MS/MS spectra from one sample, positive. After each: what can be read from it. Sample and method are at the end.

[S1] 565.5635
123.052|2 281.294|31(C18H37N2+) 282.279|92(C18H36NO+) 283.279|10 299.304|57(C18H39N2O+) 300.307|9
301.313|2 309.324|30(C20H41N2+) 310.310|76(C20H40NO+) 311.312|27 327.337|60(C20H43N2O+) 328.341|11
548.577|2 565.565|100(C36H73N2O2+ precursor)
Call: [M+H]+ of C36H72N2O2; probably N-[2-(hexadecanoylamino)ethyl]octadecanamide, CCCCCCCCCCCCCCCCCC(=O)NCCNC(=O)CCCCCCCCCCCCCCC or a near isomer. RT = 9.5 min.
Structure candidates for C36H72N2O2 [M+H]+, most likely first: N-[2-(hexadecanoylamino)ethyl]octadecanamide, CCCCCCCCCCCCCCCCCC(=O)NCCNC(=O)CCCCCCCCCCCCCCC: 0.72 | other: 0.28

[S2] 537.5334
242.058|3 251.044|5 281.294|37(C18H37N2+) 282.114|3 282.278|98(C18H36NO+) 282.335|3
283.282|20 299.304|91(C18H39N2O+) 300.305|11 301.313|4 313.132|3 374.975|3
519.541|5 537.534|100(C34H69N2O2+ precursor)
Call: Tentatively N-[2-(hexadecanoylamino)ethyl]hexadecanamide, CCCCCCCCCCCCCCCC(=O)NCCNC(=O)CCCCCCCCCCCCCCC or a related isomer (C34H68N2O2, [M+H]+). Class: Fatty Acyls. RT = 7.5 min.
Structure candidates for C34H68N2O2 [M+H]+, most likely first: N-[2-(hexadecanoylamino)ethyl]hexadecanamide, CCCCCCCCCCCCCCCC(=O)NCCNC(=O)CCCCCCCCCCCCCCC: 0.65 | other: 0.35

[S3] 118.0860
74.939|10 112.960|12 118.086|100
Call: Tentative composition C5H12NO2+. This scan alone may not settle the call. RT = 6.3 min

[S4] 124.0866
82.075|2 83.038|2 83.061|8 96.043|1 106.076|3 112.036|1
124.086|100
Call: Ion formula C6H10N3+; adduct and structure open. RT = 8.6 min

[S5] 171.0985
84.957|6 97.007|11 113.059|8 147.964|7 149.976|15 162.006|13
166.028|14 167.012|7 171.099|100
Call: Tentative composition C7H16NaO3+. This scan alone may not settle the call. RT = 1.8 min

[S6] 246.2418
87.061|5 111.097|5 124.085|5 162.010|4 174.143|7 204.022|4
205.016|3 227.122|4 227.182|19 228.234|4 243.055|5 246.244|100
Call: Tentative composition C14H32NO2+. RT = 3.1 min

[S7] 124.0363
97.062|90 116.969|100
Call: Reads as inorganic or metal-containing ion. This scan alone may not settle the call. RT = 7.0 min

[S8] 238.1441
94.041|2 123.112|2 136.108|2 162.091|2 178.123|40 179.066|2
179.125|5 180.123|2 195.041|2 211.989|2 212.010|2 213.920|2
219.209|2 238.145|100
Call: Candidate ion formulas, none certain: C13H20NO3+ (score 0.20, explains 32%). Precursor loses C2H4O2 to 178.123. RT = 3.4 min

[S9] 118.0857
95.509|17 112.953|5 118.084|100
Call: Tentative composition C5H12NO2+. This scan alone may not settle the call. RT = 5.2 min

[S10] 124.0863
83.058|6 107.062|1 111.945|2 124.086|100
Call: Ion formula C6H10N3+; adduct and structure open. This scan alone may not settle the call. RT = 9.0 min

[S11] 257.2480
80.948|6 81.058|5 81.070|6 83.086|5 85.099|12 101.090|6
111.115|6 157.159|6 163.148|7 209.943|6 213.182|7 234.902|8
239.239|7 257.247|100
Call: Ion formula C16H33O2+; adduct and structure open. RT = 6.8 min

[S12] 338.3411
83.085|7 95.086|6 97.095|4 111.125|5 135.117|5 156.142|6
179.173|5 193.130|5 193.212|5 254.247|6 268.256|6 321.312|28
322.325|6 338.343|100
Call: Candidate ion formulas, none certain: C22H44NO+ (score 0.73, explains 36%). The first would be C22H43NO as [M+H]+. If C22H44NO+: peaks explained: 321.312 C22H41O+, 254.247 C16H32NO+, 95.086 C7H11+, 83.085 C6H11+. Precursor loses NH3 to 321.312. RT = 7.8 min

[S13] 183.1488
81.075|1 85.066|7 130.967|1 156.138|100(C9H18NO+) 157.141|14 161.096|1
169.985|1 180.009|1 183.148|40(C10H19N2O+ precursor)
Call: Likely formula C10H18N2O ([M+H]+, ion C10H19N2O+). This scan alone may not settle the call. RT = 2.8 min

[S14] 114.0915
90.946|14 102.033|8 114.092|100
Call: Tentative composition C6H12NO+. RT = 1.0 min

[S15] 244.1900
79.054|6(C6H7+) 114.097|8 140.117|7 159.005|7 172.992|7 176.998|6
180.012|6 183.100|7 198.187|14 208.161|6 213.159|6 218.963|7
226.180|100(C13H24NO2+) 227.177|13
Call: Likely formula C13H25NO3 ([M+H]+, ion C13H26NO3+). RT = 3.1 min

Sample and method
Mass spectrometer: maXis
Study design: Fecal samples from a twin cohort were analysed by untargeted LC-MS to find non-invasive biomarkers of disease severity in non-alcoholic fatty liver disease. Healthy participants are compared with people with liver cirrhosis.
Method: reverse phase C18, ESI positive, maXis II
Run type: blank
Project: twin study
MassIVE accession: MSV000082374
